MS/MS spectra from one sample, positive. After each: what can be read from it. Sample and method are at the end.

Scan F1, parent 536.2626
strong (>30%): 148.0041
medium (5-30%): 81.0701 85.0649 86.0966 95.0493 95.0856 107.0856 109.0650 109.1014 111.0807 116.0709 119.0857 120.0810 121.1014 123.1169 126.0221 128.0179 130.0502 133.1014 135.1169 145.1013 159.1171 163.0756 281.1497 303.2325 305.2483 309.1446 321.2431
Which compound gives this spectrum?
By mass alone: 120.0810 C8H10N+, 116.0709 C5H10NO2+, 111.0807 C7H11O+, 109.0650 C7H9O+, 81.0701 C6H9+. RT = 197 s

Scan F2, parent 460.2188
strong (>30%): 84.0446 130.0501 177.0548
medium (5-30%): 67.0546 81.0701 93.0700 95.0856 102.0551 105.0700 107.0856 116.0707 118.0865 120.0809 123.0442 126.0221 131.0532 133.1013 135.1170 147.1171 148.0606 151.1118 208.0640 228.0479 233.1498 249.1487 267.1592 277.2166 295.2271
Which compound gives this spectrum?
Ion formula C21H34NO10+; adduct and structure open. This scan alone may not settle the call. RT = 199 s

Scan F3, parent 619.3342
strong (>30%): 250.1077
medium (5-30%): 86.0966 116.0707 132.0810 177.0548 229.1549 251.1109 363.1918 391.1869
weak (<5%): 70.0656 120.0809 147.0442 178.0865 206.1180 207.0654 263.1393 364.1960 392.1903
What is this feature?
Formula candidates: C31H47N4O9+ 0.26. By mass alone: 132.0810 C9H10N+, 116.0707 C5H10NO2+, 86.0966 C5H12N+. RT = 200 s

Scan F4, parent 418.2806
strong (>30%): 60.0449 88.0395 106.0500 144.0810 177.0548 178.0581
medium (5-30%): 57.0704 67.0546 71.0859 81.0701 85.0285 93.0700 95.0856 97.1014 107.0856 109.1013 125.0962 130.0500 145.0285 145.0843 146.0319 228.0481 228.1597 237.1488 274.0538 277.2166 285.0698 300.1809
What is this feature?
Tentative composition C21H40NO7+. Likely class: Carboxylic acids and derivatives. RT = 200 s

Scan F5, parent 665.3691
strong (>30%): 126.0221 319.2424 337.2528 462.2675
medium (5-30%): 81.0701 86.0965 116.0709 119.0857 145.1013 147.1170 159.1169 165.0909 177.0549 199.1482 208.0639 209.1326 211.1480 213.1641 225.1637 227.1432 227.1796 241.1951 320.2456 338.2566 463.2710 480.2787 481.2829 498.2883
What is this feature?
Likely formula C31H53NO11S ([M+NH4]+, ion C31H57N2O11S+). Likely class: Steroids and steroid derivatives. RT = 201 s.
Chance of each structure for C31H53NO11S [M+NH4]+: CC(CCC(=O)NCCS(=O)(=O)O)C1CCC2C3C(O)CC4CC(OC5OCC(O)C(O)C5O)CCC4(C)C3CC(O)C12C (in silico) 9%; CC(CCC(=O)NCCS(=O)(=O)O)C1CCC2C3C(O)CC4CC(O)CCC4(C)C3CC(OC3OCC(O)C(O)C3O)C12C (in silico) 5%; none of these 86%

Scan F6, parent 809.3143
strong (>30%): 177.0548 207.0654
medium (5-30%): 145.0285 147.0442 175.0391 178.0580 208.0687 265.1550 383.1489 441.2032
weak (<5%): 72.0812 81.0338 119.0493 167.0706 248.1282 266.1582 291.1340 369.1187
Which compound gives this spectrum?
Tentative composition C41H49N2O15+. RT = 202 s

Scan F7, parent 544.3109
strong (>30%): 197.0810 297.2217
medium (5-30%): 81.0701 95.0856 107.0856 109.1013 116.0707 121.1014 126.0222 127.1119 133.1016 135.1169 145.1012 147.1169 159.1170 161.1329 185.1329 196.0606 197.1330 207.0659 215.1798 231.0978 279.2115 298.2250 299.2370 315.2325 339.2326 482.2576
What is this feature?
By mass alone: 145.1012 C11H13+, 121.1014 C9H13+, 109.1013 C8H13+, 95.0856 C7H11+, 81.0701 C6H9+. RT = 205 s

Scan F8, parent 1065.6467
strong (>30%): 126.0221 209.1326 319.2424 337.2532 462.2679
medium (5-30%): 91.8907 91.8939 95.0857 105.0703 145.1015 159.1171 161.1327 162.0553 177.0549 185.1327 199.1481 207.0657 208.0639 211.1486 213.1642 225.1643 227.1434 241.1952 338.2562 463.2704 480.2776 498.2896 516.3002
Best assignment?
By mass alone: 161.1327 C12H17+, 159.1171 C12H15+, 145.1015 C11H13+, 105.0703 C8H9+, 95.0857 C7H11+. RT = 207 s

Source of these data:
Organism or sample type: Mus musculus
Mass spectrometer: Q Exactive
Study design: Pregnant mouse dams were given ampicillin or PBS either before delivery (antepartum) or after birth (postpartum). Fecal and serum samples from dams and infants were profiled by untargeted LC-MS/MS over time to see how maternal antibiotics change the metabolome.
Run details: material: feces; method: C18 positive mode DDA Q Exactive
Study: Maternal Infant Mouse Antibiotics
MassIVE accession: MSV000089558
